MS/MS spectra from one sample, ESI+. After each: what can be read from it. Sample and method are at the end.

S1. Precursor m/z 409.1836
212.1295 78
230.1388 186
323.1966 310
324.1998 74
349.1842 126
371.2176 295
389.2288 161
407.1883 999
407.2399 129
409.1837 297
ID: The ion is C16H34KO9+. This ion alone may not settle the call. Some main peaks are unassigned, so the spectrum may be mixed. Retention 165 s.

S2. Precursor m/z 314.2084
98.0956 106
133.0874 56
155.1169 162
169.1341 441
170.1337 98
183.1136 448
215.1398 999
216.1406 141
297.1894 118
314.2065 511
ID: Fragments with one fitting formula: 98.0956 C6H12N+. Formula: undetermined. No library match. Retention 166 s.

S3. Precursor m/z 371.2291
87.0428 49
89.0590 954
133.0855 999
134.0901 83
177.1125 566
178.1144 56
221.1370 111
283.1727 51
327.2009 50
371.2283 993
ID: Assigned ions: 327.2009 C14H31O8+, 221.1370 C10H21O5+, 177.1125 C8H17O4+, 133.0855 C6H13O3+, 89.0590 C4H9O2+. Likely Octaethylene glycol, OCCOCCOCCOCCOCCOCCOCCOCCO (C16H34O9, [M+H]+). Likely class: Organooxygen compounds. Confidence 0.90. Retention 166 s.
Ranked candidates for C16H34O9 [M+H]+: Octaethylene glycol, OCCOCCOCCOCCOCCOCCOCCOCCO: 0.90 | not listed: 0.10

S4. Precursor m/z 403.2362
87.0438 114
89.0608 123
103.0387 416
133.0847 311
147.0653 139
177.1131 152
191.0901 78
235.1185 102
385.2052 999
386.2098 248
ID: Reads as magnesium adduct ion (MgC14H36N4O6Na+). Confidence 0.73. Retention 166 s.

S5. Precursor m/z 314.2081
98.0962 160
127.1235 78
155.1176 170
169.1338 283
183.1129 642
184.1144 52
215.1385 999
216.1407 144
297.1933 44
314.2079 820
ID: Fragments with one fitting formula: 169.1338 C9H17N2O+, 155.1176 C8H15N2O+, 98.0962 C6H12N+. Formula candidates: C15H28N3O4+, score 0.14. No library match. Retention 167 s.

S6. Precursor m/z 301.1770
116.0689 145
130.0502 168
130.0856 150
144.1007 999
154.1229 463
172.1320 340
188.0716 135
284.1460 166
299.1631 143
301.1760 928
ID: Fragments with one fitting formula: 154.1229 C9H16NO+, 130.0502 C5H8NO3+. Formula: undetermined. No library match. Retention 167 s.

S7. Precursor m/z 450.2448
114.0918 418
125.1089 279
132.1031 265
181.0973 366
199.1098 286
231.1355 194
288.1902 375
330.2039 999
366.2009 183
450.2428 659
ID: Mass differences fit C6H10O5 to 288.1902. Formula: undetermined. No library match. Retention 167 s.

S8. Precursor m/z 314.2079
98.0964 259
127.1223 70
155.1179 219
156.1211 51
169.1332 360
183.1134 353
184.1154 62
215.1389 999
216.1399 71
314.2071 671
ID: Fragments with one fitting formula: 169.1332 C9H17N2O+, 155.1179 C8H15N2O+, 127.1223 C7H15N2+, 98.0964 C6H12N+. Formula: undetermined. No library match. Retention 169 s.

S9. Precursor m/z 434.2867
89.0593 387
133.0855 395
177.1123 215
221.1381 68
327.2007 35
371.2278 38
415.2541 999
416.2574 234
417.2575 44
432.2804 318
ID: Fragments with one fitting formula: 133.0855 C6H13O3+, 89.0593 C4H9O2+. Possible markers: 133.0855 (polyethylene glycol unit), 89.0593 (polyethylene glycol unit). Formula: undetermined. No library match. Retention 170 s.

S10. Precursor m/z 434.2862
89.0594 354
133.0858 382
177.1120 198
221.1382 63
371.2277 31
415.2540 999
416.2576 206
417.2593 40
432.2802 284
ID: Fragments with one fitting formula: 133.0858 C6H13O3+, 89.0594 C4H9O2+. Possible markers: 133.0858 (polyethylene glycol unit), 89.0594 (polyethylene glycol unit). Formula: undetermined. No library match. Retention 171 s.

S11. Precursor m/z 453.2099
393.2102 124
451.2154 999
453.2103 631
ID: The ion is C18H38KO10+. This ion alone may not settle the call. Retention 171 s.

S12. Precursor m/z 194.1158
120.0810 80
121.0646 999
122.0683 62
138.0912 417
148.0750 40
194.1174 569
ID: Fragments with one fitting formula: 138.0912 C8H12NO+, 121.0646 C8H9O+, 120.0810 C8H10N+. Formula: undetermined. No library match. Retention 171 s.

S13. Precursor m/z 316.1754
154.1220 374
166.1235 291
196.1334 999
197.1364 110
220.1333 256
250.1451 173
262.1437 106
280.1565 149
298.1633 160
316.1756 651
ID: Mass differences fit H2O to 298.1633, 3 H2O to 262.1437, C6H10O5 to 154.1220. Formula candidates: C15H26NO6+, score 0.91. If right, neutral C15H25NO6, [M+H]+. Assuming C15H26NO6+: main product ions: 220.1333 C13H18NO2+, 196.1334 C11H18NO2+, 154.1220 C9H16NO+. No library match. Retention 173 s.

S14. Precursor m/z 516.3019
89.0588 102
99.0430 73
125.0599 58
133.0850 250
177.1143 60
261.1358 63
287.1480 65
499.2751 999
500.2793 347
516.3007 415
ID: Mass differences fit NH3 to 499.2751. Fragments: 499.2751 C22H43O12+, 133.0850 C6H13O3+. Likely formula C22H42O12 ([M+NH4]+, ion C22H46NO12+). Confidence 0.79. Retention 173 s.
Ranked candidates for C22H42O12 [M+NH4]+: OCCOCCOCCOCCOC1COC2C(OCCOCCOCCOCCO)COC12: 0.46 | O=C(CCCCC(=O)OCCOCCOCCOCCO)OCCOCCOCCOCCO: 0.07 | not listed: 0.47

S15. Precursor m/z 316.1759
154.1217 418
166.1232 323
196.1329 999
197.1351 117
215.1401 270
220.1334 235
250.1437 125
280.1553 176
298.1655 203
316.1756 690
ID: Mass differences fit H2O to 298.1655, 2 H2O to 280.1553, C6H10O5 to 154.1217. Formula: undetermined. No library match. Retention 174 s.

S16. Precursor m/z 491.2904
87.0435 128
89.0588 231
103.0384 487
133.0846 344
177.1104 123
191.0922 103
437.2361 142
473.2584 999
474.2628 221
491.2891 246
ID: Tentative composition C28H44O5P+. This spectrum alone may not be enough to confirm it. Retention 177 s.

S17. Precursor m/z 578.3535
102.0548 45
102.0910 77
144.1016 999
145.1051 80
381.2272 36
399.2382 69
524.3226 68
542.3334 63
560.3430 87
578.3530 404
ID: Fragments with one fitting formula: 144.1016 C7H14NO2+, 102.0910 C5H12NO+. Formula: undetermined. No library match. Retention 178 s.

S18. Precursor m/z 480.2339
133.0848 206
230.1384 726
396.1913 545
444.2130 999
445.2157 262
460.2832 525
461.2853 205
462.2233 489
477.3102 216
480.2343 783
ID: Mass differences fit H2O to 462.2233, 2 H2O to 444.2130. Likely formula C23H33N3O8 ([M+H]+, ion C23H34N3O8+). Likely class: Carboxylic acids and derivatives. A better scan would help confirm this. Confidence 0.81. Retention 178 s.

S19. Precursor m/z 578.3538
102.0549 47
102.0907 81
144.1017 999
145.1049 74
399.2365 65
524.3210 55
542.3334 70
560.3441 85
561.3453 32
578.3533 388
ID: Formula candidates: C28H52NO11+, score 0.86. If right, neutral C28H51NO11, [M+H]+. Assuming C28H52NO11+: fragments: 560.3441 C28H50NO10+, 542.3334 C28H48NO9+, 144.1017 C7H14NO2+, 102.0907 C5H12NO+. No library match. Retention 179 s.

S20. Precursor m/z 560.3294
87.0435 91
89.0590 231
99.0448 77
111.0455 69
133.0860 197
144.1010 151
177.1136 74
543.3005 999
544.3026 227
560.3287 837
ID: Mass differences fit NH3 to 543.3005. Assigned ions: 543.3005 C24H47O13+, 133.0860 C6H13O3+, 89.0590 C4H9O2+. Tentative composition C24H50NO13+. Confidence 0.66. Retention 179 s.
Ranked candidates for C24H46O13 [M+NH4]+: OCCOCCOCCOCCOCCOC1COC2C(OCCOCCOCCOCCO)COC12 (in silico): 0.09 | OCCOCCOCCOCCOCCOC=COC=COCCOCCOCCOCCOCCO (in silico): 0.04 | O=C(O)CCCCC(=O)OCCOCCOCCOCCOCCOCCOCCOCCOCCO: 0.03 | not listed: 0.84

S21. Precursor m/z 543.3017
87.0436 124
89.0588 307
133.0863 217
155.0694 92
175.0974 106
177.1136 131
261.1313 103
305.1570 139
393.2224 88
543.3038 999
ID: Fragments with one fitting formula: 87.0436 C4H7O2+. Formula: undetermined. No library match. Retention 179 s.

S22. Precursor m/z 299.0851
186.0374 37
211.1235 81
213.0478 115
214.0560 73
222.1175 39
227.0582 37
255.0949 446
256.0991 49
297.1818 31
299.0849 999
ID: Mass differences fit CO2 to 255.0949. Tentative composition C16H15N2O2S+. Confidence 0.72. Retention 181 s.

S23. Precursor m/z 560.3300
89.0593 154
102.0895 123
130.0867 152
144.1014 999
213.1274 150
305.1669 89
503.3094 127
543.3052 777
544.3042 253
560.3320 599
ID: Fragments with one fitting formula: 144.1014 C7H14NO2+, 89.0593 C4H9O2+. Possible markers: 89.0593 (polyethylene glycol unit). Formula: undetermined. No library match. Retention 181 s.

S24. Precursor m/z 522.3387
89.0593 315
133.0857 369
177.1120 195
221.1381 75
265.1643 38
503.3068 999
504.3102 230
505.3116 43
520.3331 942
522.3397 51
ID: Fragments with one fitting formula: 133.0857 C6H13O3+, 89.0593 C4H9O2+. Possible markers: 133.0857 (polyethylene glycol unit), 89.0593 (polyethylene glycol unit). Formula: undetermined. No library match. Retention 181 s.

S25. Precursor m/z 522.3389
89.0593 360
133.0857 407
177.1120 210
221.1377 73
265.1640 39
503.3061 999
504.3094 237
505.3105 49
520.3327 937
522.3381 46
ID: Fragments with one fitting formula: 133.0857 C6H13O3+, 89.0593 C4H9O2+. Possible markers: 133.0857 (polyethylene glycol unit), 89.0593 (polyethylene glycol unit). Formula: undetermined. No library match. Retention 182 s.

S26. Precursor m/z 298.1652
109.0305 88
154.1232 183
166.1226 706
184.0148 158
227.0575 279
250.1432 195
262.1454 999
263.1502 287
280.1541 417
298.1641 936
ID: Mass differences fit H2O to 280.1541, C5H8O4 to 166.1226. Tentative composition C15H24NO5+. A better scan would help confirm this. Retention 184 s.

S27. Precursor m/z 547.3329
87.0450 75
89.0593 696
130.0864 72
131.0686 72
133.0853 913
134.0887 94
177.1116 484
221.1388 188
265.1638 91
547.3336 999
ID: Assigned ions: 133.0853 C6H13O3+, 89.0593 C4H9O2+. Likely dodecaethylene glycol, OCCOCCOCCOCCOCCOCCOCCOCCOCCOCCOCCOCCO (C24H50O13, [M+H]+). Likely class: Organooxygen compounds. Confidence 0.70. Retention 185 s.
Ranked candidates for C24H50O13 [M+H]+: dodecaethylene glycol, OCCOCCOCCOCCOCCOCCOCCOCCOCCOCCOCCOCCO: 0.70 | not listed: 0.30

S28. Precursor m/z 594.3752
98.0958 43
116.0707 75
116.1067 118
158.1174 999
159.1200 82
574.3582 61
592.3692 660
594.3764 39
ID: Assigned ions: 158.1174 C8H16NO2+, 116.1067 C6H14NO+, 116.0707 C5H10NO2+, 98.0958 C6H12N+. Tentative composition C31H52N3O8+. Confidence 0.62. Retention 186 s.

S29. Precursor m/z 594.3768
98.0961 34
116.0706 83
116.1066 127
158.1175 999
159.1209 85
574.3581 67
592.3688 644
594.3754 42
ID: Assigned ions: 158.1175 C8H16NO2+, 116.1066 C6H14NO+. Tentative composition C31H52N3O8+. Confidence 0.62. Retention 187 s.

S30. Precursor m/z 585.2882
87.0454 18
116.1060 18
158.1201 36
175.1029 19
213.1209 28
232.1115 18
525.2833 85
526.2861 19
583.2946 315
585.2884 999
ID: Tentative composition C24H50KO13+. A better scan would help confirm this. Retention 187 s.

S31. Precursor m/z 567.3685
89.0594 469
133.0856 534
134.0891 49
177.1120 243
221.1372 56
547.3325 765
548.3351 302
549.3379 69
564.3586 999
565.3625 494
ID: Fragments with one fitting formula: 133.0856 C6H13O3+, 89.0594 C4H9O2+. Possible markers: 133.0856 (polyethylene glycol unit), 89.0594 (polyethylene glycol unit). Formula: undetermined. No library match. Retention 187 s.

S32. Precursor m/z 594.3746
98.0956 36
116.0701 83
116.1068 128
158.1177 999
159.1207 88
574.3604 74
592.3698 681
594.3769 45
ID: Peaks explained: 158.1177 C8H16NO2+, 116.1068 C6H14NO+, 116.0701 C5H10NO2+. Tentative composition C31H52N3O8+. Confidence 0.62. Retention 188 s.

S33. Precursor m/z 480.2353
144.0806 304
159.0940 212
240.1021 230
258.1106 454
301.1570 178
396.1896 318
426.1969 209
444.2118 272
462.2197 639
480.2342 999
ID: Fragments: 396.1896 C22H26N3O4+, 144.0806 C10H10N+. Likely formula C23H33N3O8 ([M+H]+, ion C23H34N3O8+). Likely class: Carboxylic acids and derivatives. Confidence 0.89. Retention 189 s.

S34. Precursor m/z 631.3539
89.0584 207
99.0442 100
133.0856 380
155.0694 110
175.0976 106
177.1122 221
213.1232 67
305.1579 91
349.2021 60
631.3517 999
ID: Tentative composition C28H55O15+. A better scan would help confirm this. Confidence 0.72. Retention 189 s.

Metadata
Organism: Homo sapiens
MS platform: maXis impact HD
Method: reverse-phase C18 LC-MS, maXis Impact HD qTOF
Extract: 90% ethanol-water
Material: stool (fecal swab)
Data set: American Gut Phase 1 - Metabolomics
Keywords: human, stool, fecal, metabolome
MassIVE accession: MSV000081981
